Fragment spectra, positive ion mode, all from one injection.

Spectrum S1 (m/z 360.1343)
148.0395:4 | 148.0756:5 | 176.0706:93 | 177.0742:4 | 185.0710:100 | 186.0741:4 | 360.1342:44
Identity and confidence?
No annotation. It comes off at 1.7 min.

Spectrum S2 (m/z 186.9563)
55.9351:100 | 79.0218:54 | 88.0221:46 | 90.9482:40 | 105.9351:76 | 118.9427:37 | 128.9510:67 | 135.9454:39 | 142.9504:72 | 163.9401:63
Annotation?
Reads as inorganic or metal-containing ion. It comes off at 1.7 min.

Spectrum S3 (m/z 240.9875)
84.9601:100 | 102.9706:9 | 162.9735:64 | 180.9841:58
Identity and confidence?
Reads as inorganic or metal-containing ion. It comes off at 1.6 min.

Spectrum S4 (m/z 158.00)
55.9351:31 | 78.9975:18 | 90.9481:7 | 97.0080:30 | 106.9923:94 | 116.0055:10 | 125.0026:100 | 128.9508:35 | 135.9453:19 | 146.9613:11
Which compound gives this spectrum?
Reads as inorganic or metal-containing ion. It comes off at 1.6 min.

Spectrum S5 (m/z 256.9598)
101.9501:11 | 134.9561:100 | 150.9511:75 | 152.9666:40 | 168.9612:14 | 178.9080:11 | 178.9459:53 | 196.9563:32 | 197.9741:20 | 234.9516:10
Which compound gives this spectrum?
Reads as inorganic or metal-containing ion. It comes off at 1.7 min.

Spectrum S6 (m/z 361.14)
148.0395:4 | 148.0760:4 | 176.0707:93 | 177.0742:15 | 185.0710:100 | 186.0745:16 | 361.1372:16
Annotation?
Unknown. It comes off at 1.7 min.

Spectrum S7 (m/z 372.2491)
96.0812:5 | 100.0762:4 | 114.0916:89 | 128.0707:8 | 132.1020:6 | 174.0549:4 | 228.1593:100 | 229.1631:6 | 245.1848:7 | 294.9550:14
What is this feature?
Low-mass fragments fit 132.1020 C6H14NO2+, 128.0707 C6H10NO2+, 114.0916 C6H12NO+, 96.0812 C6H10N+. It comes off at 1.7 min.

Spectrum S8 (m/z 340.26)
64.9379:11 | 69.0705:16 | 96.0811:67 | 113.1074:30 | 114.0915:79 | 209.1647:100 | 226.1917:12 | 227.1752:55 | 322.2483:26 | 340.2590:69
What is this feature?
Low-mass fragments fit 114.0915 C6H12NO+, 113.1074 C6H13N2+, 96.0811 C6H10N+, 69.0705 C5H9+. It comes off at 1.7 min.

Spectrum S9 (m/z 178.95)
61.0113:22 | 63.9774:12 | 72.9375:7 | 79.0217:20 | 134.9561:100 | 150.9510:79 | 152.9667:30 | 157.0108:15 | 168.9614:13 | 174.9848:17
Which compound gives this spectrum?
Reads as inorganic or metal-containing ion. It comes off at 1.7 min.

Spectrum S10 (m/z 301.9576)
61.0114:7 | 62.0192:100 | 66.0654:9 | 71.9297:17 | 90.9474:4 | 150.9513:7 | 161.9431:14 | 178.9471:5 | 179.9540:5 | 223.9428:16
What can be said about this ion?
Reads as inorganic or metal-containing ion. It comes off at 1.7 min.

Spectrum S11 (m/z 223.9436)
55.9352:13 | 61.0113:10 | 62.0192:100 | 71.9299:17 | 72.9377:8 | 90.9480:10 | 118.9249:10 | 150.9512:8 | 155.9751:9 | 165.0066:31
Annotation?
Reads as inorganic or metal-containing ion. It comes off at 1.7 min.

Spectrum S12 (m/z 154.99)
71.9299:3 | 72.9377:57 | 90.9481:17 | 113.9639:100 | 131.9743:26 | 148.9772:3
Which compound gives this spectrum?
Reads as inorganic or metal-containing ion. It comes off at 1.7 min.

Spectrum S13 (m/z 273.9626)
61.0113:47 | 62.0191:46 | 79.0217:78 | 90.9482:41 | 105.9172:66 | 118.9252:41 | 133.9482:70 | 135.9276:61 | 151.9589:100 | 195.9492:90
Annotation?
Reads as inorganic or metal-containing ion. It comes off at 1.7 min.

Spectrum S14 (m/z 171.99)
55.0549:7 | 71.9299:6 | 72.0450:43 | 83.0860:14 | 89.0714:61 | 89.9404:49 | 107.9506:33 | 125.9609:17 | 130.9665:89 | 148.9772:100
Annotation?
Reads as inorganic or metal-containing ion. It comes off at 1.7 min.

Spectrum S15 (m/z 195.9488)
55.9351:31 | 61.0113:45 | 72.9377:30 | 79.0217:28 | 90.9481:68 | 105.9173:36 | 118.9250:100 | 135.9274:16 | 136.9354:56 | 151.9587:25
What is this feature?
Reads as inorganic or metal-containing ion. It comes off at 1.7 min.

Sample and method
Species: Euphorbiaceae
Acquired on: Q-Exactive Plus
Preparation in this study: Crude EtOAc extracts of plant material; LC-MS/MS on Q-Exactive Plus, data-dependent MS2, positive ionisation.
Setting: New Caledonia
Extract: ethyl acetate
Material: plant crude extract
Method: Q-Exactive Plus, ddMS2, positive mode
Title: New Caledonian Euphorbiaceae part2
